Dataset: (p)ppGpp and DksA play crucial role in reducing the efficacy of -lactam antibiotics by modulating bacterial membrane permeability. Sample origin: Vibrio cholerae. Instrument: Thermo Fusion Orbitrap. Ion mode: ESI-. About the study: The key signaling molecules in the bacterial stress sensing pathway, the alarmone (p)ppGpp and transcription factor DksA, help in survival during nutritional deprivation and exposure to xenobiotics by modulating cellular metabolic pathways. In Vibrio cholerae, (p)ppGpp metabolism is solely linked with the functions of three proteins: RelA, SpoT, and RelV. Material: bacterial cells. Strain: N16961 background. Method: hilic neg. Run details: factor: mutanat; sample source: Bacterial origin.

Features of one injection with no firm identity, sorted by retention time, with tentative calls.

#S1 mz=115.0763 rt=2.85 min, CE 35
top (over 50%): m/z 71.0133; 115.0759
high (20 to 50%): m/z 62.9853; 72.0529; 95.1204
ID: Tentative composition C6H11O2-. A better scan would help confirm this. The spectrum may be mixed.

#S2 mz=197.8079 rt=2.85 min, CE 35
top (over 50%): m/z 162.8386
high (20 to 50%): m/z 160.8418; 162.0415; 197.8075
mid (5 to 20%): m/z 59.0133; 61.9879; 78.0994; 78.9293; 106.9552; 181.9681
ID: Likely inorganic or metal-containing ion.

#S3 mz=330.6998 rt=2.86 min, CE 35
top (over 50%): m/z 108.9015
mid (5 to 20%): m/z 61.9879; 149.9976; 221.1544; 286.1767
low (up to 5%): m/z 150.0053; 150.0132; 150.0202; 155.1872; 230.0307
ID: Likely inorganic or metal-containing ion.

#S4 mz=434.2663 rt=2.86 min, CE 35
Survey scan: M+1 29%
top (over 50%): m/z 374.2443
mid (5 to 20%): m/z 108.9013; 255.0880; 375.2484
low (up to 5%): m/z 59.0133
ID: Mass differences fit C2H4O2 to 374.2443. Formula candidates: C23H36N3O5-, score 0.39. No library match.

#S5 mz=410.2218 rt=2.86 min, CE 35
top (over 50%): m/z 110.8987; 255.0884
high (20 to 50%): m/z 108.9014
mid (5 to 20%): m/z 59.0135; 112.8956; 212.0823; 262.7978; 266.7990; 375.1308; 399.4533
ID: Formula: undetermined. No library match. The spectrum may be mixed.

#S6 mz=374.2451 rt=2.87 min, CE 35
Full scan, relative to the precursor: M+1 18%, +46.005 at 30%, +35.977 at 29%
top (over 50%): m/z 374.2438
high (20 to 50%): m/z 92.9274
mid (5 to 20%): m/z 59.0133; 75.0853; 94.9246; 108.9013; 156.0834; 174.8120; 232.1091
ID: Tentative composition C21H32N3O3-. Another ion of the same compound would help confirm this.

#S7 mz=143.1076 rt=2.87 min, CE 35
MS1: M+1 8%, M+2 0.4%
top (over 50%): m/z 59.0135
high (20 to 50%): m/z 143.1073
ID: Likely formula C8H16O2 ([M-H]-, ion C8H15O2-).
Peak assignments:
  59.0135 C2H3O2- (C6H12 lost)
  143.1073 precursor
Candidates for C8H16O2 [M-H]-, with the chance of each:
  Hexyl acetate, CCCCCCOC(C)=O: 0.17
  something else: 0.83

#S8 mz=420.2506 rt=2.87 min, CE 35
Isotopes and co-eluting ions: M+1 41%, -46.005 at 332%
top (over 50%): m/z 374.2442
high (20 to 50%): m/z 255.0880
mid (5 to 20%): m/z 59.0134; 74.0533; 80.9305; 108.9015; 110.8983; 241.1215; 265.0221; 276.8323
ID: Mass differences fit CH2O2 to 374.2442. Formula candidates: C22H34N3O5-, score 0.51. If C22H34N3O5-: main product ions: 374.2442 C21H32N3O3-, 59.0134 C2H3O2-. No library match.
